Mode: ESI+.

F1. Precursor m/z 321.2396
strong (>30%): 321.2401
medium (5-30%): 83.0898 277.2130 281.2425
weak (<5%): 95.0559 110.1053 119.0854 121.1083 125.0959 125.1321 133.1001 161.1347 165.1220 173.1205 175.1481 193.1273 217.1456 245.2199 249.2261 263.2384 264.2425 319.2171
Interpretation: Best ion formula, uncertain: C20H33O3+. A better scan would help confirm this. It comes off at 7.4 min.

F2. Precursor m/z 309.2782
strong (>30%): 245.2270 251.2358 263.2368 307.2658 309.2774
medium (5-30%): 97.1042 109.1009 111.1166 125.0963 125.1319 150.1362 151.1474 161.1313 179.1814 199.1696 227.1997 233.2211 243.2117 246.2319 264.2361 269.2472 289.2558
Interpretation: Tentatively the lipid FA 18:2 ethyl ester (C20H36O2, [M+H]+). (p = 0.69). It comes off at 7.4 min.
Fragment ions: 109.1009 = C8H13+; 111.1166 = C8H15+; 125.0963 = C8H13O+; 125.1319 = C9H17+; 151.1474 = C11H19+; 161.1313 = C12H17+; 199.1696 = C12H23O2+; 227.1997 = C14H27O2+; 243.2117 = C18H27+; 245.2270 = C18H29+; 251.2358 = C17H31O+; 263.2368 = C18H31O+; 269.2472 = C17H33O2+; 309.2774 = precursor

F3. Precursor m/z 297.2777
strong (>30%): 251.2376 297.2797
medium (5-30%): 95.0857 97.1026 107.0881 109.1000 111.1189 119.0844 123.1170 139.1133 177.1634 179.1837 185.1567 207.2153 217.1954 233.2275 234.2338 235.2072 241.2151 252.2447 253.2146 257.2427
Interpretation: Likely the lipid FA 17:1 ethyl ester (C19H36O2, [M+H]+). (p = 0.75). It comes off at 7.4 min.
Fragment ions: 95.0857 = C7H11+; 109.1000 = C8H13+; 119.0844 = C9H11+; 123.1170 = C9H15+; 217.1954 = C16H25+; 233.2275 = C17H29+; 241.2151 = C15H29O2+; 251.2376 = C17H31O+; 253.2146 = C16H29O2+; 297.2797 = precursor

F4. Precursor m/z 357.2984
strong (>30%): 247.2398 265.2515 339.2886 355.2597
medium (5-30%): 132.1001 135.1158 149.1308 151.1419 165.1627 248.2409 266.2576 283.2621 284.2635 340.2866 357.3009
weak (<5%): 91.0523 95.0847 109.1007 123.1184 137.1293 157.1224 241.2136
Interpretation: Tentatively the lipid MG 18:1 (C21H40O4, [M+H]+). (p = 0.68). It comes off at 7.3 min.
Fragment ions: 95.0847 = C7H11+; 135.1158 = C10H15+; 157.1224 = C9H17O2+; 165.1627 = C12H21+; 247.2398 = C18H31+; 265.2515 = C18H33O+; 283.2621 = C18H35O2+; 339.2886 = C21H39O3+; 357.3009 = precursor

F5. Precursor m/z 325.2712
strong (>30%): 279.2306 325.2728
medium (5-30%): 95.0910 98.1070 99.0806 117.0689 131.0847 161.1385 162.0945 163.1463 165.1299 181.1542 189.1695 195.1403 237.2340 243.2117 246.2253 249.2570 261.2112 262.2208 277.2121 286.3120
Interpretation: The ion is C20H37O3+. A better scan would help confirm this. (p = 0.93). It comes off at 7.5 min.
Fragment ions: 99.0806 = C6H11O+; 117.0689 = C9H9+; 131.0847 = C10H11+; 243.2117 = C18H27+; 249.2570 = C18H33+; 279.2306 = C18H31O2+; 325.2728 = precursor

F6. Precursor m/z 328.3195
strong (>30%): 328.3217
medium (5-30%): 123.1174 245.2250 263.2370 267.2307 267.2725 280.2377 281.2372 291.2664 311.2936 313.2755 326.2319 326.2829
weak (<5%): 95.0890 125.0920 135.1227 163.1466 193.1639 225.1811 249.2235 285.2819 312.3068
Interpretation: Best ion formula, uncertain: C20H42NO2+. It comes off at 7.5 min.

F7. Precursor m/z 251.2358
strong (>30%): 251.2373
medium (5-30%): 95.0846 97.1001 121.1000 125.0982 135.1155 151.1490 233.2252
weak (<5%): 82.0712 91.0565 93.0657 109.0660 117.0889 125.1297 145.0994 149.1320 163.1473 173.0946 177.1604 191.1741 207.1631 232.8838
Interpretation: Likely formula C17H30O ([M+H]+, ion C17H31O+). (p = 0.87). It comes off at 7.5 min.
Fragment ions: 95.0846 = C7H11+; 97.1001 = C7H13+; 121.1000 = C9H13+; 135.1155 = C10H15+; 149.1320 = C11H17+; 151.1490 = C11H19+; 163.1473 = C12H19+; 233.2252 = C17H29+; 251.2373 = precursor

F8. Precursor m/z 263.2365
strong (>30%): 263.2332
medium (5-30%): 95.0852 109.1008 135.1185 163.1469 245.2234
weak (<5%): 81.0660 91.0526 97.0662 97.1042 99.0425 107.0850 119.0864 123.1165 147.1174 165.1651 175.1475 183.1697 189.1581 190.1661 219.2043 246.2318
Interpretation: Small ions: 147.1174 C11H15+, 123.1165 C9H15+, 119.0864 C9H11+, 109.1008 C8H13+, 107.0850 C8H11+, 95.0852 C7H11+. It comes off at 7.5 min.

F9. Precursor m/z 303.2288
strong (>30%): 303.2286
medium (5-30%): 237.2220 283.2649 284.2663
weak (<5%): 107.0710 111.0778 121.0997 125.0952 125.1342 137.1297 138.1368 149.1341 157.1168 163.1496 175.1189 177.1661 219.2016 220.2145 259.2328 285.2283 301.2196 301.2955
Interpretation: Best ion formula, uncertain: C20H31O2+. A better scan would help confirm this. It comes off at 7.4 min.

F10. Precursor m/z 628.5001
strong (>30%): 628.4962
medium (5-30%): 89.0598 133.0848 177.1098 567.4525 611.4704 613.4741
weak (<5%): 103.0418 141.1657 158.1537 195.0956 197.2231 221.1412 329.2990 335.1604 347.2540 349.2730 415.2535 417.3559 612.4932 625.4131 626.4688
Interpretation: Best ion formula, uncertain: C32H70NO10+. A better scan would help confirm this. It comes off at 7.3 min.

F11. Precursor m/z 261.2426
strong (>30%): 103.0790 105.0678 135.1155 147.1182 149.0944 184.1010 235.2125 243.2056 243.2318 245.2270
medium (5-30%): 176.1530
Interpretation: Best ion formula, uncertain: C15H33O3+. A better scan would help confirm this. It comes off at 7.4 min.

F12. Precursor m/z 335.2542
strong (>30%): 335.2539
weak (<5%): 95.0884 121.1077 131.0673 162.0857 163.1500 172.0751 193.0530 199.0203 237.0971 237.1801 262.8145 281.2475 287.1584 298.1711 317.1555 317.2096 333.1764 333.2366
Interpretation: The ion is C19H36NaO3+. Another ion of the same compound would help confirm this. It comes off at 7.5 min.

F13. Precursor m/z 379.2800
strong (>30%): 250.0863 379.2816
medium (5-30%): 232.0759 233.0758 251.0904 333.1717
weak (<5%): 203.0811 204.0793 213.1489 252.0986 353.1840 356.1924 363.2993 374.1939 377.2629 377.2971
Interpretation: The ion is C21H40NaO4+. Another ion of the same compound would help confirm this. It comes off at 7.3 min.

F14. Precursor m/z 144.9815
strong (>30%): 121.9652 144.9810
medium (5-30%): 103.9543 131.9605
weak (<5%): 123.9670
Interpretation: Reads as inorganic or metal-containing ion. (p = 0.80). It comes off at 7.5 min.

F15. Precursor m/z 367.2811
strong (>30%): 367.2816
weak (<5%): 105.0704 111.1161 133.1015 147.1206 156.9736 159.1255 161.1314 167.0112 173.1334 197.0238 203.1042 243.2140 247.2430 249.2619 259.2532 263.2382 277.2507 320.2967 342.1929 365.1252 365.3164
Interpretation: The ion is C20H40NaO4+. Another ion of the same compound would help confirm this. It comes off at 7.5 min.

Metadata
Source: Homo sapiens
Instrument: maXis
Preparation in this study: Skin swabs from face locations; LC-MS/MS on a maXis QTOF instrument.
Material: facial skin swab
Time: day 14, 88 hours after use
Treatment: Colgate facial cleanser
Dataset: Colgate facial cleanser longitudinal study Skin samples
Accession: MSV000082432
